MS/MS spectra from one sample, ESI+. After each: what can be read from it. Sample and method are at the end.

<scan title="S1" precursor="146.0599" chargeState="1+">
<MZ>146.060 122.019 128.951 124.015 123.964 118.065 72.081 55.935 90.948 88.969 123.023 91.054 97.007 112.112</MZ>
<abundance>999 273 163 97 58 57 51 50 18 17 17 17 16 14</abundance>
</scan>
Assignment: Composition C9H8NO+; not identified further. A better scan would help confirm this. Observed at 88 s.

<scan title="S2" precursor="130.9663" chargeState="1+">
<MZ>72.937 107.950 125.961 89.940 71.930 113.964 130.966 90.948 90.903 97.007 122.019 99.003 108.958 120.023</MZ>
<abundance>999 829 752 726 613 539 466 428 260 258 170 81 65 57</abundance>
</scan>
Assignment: Reads as iron adduct ion (FeC2H5NO2+). Observed at 93 s.

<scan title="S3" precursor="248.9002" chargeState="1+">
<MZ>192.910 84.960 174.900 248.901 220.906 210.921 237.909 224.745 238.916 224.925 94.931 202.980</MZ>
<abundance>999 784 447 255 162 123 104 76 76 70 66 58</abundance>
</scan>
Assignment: Reads as inorganic or metal-containing ion. Observed at 94 s.

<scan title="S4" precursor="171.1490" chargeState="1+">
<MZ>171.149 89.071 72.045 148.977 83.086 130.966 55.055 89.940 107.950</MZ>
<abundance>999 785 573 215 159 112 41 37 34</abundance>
<ann>"C9H19N2O+ (precursor)" "C3H9N2O+ (C6H10 lost)" "C3H6NO+ (C6H13N lost)" "" "C6H11+ (C3H8N2O lost)" "" "C4H7+" "" ""</ann>
</scan>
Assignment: Likely formula C9H18N2O ([M+H]+, ion C9H19N2O+). Observed at 97 s.
Chance of each structure for C9H18N2O [M+H]+: 3-Cyclohexyl-1,1-dimethylurea, CN(C)C(=O)NC1CCCCC1, p=14%; none of these, p=86%

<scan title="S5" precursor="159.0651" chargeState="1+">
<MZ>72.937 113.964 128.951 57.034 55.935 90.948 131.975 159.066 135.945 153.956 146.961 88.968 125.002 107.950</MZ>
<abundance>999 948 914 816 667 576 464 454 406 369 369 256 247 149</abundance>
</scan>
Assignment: Ion formula probably C7H11O4+. A better scan would help confirm this. Much of the strong signal is not assigned to this ion. Observed at 98 s.

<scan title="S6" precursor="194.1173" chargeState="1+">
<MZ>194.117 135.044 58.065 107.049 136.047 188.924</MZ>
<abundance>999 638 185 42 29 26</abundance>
<ann>"C11H16NO2+ (precursor)" "C8H7O2+ (C3H9N lost)" "C3H8N+" "C7H7O+ (C4H9NO lost)" "" ""</ann>
</scan>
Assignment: [M]+ of C11H16NO2; best candidate, uncertain: (4-carboxyphenyl)methyl-trimethylazanium, C[N+](C)(C)Cc1ccc(C(=O)O)cc1. Observed at 98 s.
Chance of each structure for C11H16NO2 [M]+: (4-carboxyphenyl)methyl-trimethylazanium, C[N+](C)(C)Cc1ccc(C(=O)O)cc1, p=58%; (3-carboxyphenyl)methyl-trimethylazanium, C[N+](C)(C)Cc1cccc(C(=O)O)c1, p=6%; none of these, p=36%

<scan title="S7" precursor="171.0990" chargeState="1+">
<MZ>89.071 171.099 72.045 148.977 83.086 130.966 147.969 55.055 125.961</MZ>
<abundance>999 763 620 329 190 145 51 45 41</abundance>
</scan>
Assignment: No formula scored well. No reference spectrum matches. Observed at 99 s.

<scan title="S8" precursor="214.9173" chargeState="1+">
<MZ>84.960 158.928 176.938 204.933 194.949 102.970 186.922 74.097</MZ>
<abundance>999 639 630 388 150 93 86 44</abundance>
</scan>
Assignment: Reads as inorganic or metal-containing ion. Observed at 101 s.

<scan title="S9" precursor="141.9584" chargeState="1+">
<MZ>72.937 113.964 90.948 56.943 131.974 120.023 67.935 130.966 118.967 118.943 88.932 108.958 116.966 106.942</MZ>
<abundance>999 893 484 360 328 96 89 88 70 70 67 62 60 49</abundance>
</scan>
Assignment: Reads as inorganic or metal-containing ion. Observed at 102 s.

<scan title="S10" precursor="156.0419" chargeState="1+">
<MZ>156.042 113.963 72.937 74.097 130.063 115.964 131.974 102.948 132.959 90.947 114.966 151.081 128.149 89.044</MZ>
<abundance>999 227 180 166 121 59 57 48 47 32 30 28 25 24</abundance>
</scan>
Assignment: Reads as inorganic or metal-containing ion. A better scan would help confirm this. Observed at 108 s.

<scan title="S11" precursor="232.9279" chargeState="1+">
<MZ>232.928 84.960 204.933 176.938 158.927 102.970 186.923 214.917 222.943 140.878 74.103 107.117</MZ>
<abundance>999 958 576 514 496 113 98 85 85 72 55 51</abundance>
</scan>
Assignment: Reads as inorganic or metal-containing ion. Observed at 116 s.

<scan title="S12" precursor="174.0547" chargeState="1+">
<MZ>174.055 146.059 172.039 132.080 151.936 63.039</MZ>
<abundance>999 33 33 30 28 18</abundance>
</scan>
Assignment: Likely formula C10H7NO2 ([M+H]+, ion C10H8NO2+). Observed at 119 s.

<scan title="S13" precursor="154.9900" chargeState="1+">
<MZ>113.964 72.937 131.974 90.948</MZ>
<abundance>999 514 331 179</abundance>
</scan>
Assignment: Reads as inorganic or metal-containing ion. Observed at 120 s.

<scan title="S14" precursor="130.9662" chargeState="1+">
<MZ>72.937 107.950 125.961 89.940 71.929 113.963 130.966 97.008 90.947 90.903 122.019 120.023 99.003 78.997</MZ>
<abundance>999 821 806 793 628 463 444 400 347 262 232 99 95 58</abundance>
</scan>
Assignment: Reads as iron adduct ion (FeC2H5NO2+). Observed at 124 s.

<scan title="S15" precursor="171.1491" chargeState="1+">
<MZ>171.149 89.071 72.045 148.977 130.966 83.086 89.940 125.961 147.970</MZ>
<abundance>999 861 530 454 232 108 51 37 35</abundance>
<ann>"C9H19N2O+ (precursor)" "C3H9N2O+ (C6H10 lost)" "C3H6NO+ (C6H13N lost)" "" "" "C6H11+ (C3H8N2O lost)" "" "" ""</ann>
</scan>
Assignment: [M+H]+ of C9H18N2O; best candidate, uncertain: 3-Cyclohexyl-1,1-dimethylurea, CN(C)C(=O)NC1CCCCC1. Observed at 128 s.
Chance of each structure for C9H18N2O [M+H]+: 3-Cyclohexyl-1,1-dimethylurea, CN(C)C(=O)NC1CCCCC1, p=59%; none of these, p=41%

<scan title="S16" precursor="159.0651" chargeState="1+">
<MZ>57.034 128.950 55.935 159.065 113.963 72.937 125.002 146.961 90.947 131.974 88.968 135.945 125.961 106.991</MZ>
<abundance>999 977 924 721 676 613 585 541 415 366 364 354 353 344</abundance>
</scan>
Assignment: Ion formula probably C7H11O4+. A better scan would help confirm this. Much of the strong signal is not assigned to this ion. Observed at 129 s.

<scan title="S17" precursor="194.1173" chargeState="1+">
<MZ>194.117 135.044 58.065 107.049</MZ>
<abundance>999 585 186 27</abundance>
<ann>"C11H16NO2+ (precursor)" "C8H7O2+ (C3H9N lost)" "C3H8N+" "C7H7O+ (C4H9NO lost)"</ann>
</scan>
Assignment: [M]+ of C11H16NO2; best candidate, uncertain: (4-carboxyphenyl)methyl-trimethylazanium, C[N+](C)(C)Cc1ccc(C(=O)O)cc1. Observed at 129 s.
Chance of each structure for C11H16NO2 [M]+: (4-carboxyphenyl)methyl-trimethylazanium, C[N+](C)(C)Cc1ccc(C(=O)O)cc1, p=58%; (3-carboxyphenyl)methyl-trimethylazanium, C[N+](C)(C)Cc1cccc(C(=O)O)c1, p=6%; none of these, p=36%

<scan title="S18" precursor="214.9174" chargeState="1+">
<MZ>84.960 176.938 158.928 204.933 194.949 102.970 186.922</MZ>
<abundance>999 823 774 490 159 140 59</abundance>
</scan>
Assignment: Reads as inorganic or metal-containing ion. Observed at 134 s.

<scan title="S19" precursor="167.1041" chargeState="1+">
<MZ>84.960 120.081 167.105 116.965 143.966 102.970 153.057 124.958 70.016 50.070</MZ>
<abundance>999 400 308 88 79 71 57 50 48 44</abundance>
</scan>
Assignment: Reads as inorganic or metal-containing ion. Observed at 141 s.

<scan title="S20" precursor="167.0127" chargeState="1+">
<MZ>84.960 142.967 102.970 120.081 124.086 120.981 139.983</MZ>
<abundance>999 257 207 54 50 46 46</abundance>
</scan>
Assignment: Reads as calcium adduct ion (CaC5H7N2O2+). Observed at 144 s.

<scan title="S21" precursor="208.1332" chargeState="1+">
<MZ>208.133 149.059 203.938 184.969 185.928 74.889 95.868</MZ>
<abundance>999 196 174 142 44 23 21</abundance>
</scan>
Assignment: Ion formula probably C12H18NO2+. Observed at 146 s.

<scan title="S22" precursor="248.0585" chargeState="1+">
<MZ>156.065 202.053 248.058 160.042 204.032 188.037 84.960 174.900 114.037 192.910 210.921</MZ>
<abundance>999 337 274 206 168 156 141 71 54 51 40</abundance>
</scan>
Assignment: Precursor loses CH2O2 to 202.053, C2H4O2 to 188.037. Formula candidates: C9H14NO5S+ (74% of fragment height). The first would be C9H13NO5S as [M+H]+. If C9H14NO5S+: fragments: 204.032 C7H10NO4S+, 202.053 C8H12NO3S+, 188.037 C7H10NO3S+, 160.042 C6H10NO2S+, 156.065 C7H10NO3+, 114.037 C5H8NS+. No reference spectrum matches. Observed at 150 s.

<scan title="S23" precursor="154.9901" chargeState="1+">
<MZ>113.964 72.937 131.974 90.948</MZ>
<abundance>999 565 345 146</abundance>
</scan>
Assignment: Reads as inorganic or metal-containing ion. Observed at 151 s.

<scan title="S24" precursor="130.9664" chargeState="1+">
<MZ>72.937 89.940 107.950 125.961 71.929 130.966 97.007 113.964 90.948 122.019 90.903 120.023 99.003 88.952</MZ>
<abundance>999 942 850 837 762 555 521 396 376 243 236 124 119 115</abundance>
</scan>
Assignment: Reads as iron adduct ion (FeC2H5NO2+). Observed at 154 s.

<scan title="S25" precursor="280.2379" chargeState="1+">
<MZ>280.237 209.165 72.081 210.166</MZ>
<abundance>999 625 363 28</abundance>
<ann>"C16H30N3O+ (precursor)" "C12H21N2O+ (C4H9N lost)" "C4H10N+" ""</ann>
</scan>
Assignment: Ion formula probably C16H30N3O+. Observed at 155 s.

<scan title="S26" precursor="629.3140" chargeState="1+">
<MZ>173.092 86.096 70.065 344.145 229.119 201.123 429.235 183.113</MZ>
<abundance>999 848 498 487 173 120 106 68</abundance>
<ann>"C7H13N2O3+" "C5H12N+" "C4H8N+" "C14H22N3O7+" "" "C9H17N2O3+" "" "C9H15N2O2+"</ann>
</scan>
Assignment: Likely formula C27H44N6O11 ([M+H]+, ion C27H45N6O11+). Observed at 158 s.

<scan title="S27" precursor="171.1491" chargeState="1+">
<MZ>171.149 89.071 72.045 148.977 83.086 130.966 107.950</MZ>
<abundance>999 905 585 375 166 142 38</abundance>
<ann>"C9H19N2O+ (precursor)" "C3H9N2O+ (C6H10 lost)" "C3H6NO+ (C6H13N lost)" "" "C6H11+ (C3H8N2O lost)" "" ""</ann>
</scan>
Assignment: Likely formula C9H18N2O ([M+H]+, ion C9H19N2O+). Observed at 158 s.
Chance of each structure for C9H18N2O [M+H]+: 3-Cyclohexyl-1,1-dimethylurea, CN(C)C(=O)NC1CCCCC1, p=14%; none of these, p=86%

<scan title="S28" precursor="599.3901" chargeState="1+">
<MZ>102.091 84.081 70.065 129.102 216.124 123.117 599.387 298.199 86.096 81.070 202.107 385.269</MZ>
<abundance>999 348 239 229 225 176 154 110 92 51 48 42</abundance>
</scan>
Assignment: Low-mass fragments fit 123.117 C9H15+, 102.091 C5H12NO+, 86.096 C5H12N+, 84.081 C5H10N+, 81.070 C6H9+, 70.065 C4H8N+. Commonly read as 84.081 (lysine or pipecolate immonium), 70.065 (proline immonium), though other structures fit. No formula scored well. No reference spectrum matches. Observed at 160 s.

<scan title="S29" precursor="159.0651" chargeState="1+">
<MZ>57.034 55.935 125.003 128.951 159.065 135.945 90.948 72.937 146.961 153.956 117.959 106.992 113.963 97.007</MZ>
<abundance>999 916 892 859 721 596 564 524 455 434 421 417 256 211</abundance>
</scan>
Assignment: Ion formula probably C7H11O4+. Much of the strong signal is not assigned to this ion. Observed at 160 s.

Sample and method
Source: Mus musculus
Instrument: Q Exactive
Preparation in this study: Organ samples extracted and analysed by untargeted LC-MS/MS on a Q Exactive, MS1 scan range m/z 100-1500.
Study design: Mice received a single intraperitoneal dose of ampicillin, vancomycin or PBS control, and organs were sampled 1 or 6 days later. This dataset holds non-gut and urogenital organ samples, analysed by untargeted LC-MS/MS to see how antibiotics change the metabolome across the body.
Sample: sex: female; material: lung
Study: ABX 3D Mouse Plates 22-28
Tags: 3DMouse
